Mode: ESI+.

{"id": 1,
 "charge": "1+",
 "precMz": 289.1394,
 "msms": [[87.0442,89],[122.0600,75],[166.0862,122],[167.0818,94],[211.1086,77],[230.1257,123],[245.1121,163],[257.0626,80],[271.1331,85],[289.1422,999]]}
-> Small ions: 167.0818 C8H11N2O2+, 122.0600 C7H8NO+, 87.0442 C4H7O2+. Eluted at 0.9 min.

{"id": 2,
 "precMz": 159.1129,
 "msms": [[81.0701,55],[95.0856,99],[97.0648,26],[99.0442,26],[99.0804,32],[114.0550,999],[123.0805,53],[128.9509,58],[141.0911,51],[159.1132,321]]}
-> C7H15N2O2+; most likely C7H14N2O2 as [M+H]+. No structure assigned. Estimated probability 0.83. Eluted at 2.9 min.
Annotated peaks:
  81.0701: C6H9+ (loss of CH6N2O2)
  114.0550: C5H8NO2+ (loss of C2H7N)
  159.1132: C7H15N2O2+ (precursor)

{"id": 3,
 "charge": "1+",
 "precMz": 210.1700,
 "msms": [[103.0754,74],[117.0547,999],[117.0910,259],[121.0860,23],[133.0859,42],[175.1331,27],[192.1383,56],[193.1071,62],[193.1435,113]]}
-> C9H24NO4+; most likely C9H20O4 as [M+NH4]+. No structure assigned. Much of the strong signal is not assigned to this ion. Eluted at 3.4 min.

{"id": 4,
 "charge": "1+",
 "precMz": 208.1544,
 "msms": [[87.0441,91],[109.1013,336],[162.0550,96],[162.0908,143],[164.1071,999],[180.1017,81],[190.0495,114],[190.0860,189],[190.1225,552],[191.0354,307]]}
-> Ion formula probably C9H22NO4+. Another ion of the same compound would help confirm this. Much of the strong signal is not assigned to this ion. Eluted at 3.7 min.

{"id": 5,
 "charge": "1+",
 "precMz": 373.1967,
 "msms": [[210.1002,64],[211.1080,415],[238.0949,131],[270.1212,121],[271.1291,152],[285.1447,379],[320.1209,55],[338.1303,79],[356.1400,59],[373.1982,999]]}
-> Ion formula probably C17H29N2O7+. Another ion of the same compound would help confirm this. Estimated probability 0.81. Eluted at 3.8 min.
Annotated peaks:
  210.1002: C10H14N2O3+•
  211.1080: C10H15N2O3+
  238.0949: C11H14N2O4+•
  270.1212: C12H18N2O5+•
  271.1291: C12H19N2O5+
  285.1447: C13H21N2O5+ (loss of C4H8O2)
  373.1982: C17H29N2O7+ (precursor)

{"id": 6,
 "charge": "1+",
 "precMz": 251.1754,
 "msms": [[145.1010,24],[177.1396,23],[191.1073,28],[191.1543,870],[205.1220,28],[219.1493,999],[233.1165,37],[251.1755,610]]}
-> C14H23N2O2+; most likely C14H22N2O2 as [M+H]+. No structure assigned. Estimated probability 0.86. Eluted at 5.1 min.
Annotated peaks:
  191.1543: C12H19N2+ (loss of C2H4O2)
  219.1493: C13H19N2O+ (loss of CH4O)
  251.1755: C14H23N2O2+ (precursor)

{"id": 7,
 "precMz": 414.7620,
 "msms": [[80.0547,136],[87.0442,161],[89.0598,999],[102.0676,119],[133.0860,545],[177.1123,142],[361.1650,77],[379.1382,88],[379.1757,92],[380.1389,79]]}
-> Small ions: 133.0860 C6H13O3+, 89.0598 C4H9O2+, 87.0442 C4H7O2+. Eluted at 5.2 min.

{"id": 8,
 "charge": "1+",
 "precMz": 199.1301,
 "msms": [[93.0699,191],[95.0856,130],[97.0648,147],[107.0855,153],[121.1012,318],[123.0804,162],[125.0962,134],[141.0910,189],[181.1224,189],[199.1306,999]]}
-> Ion formula probably C9H20NaO3+. Another ion of the same compound would help confirm this. Eluted at 5.7 min.

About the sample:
Source given for the study: environmental samples
Instrument: Q Exactive
Study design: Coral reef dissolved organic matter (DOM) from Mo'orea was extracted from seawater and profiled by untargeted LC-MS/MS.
Material: seawater DOM (PPL extract)
Method: Q Exactive LC-MS/MS, PPL extract
Setting: coral reef, Mo'orea
Title: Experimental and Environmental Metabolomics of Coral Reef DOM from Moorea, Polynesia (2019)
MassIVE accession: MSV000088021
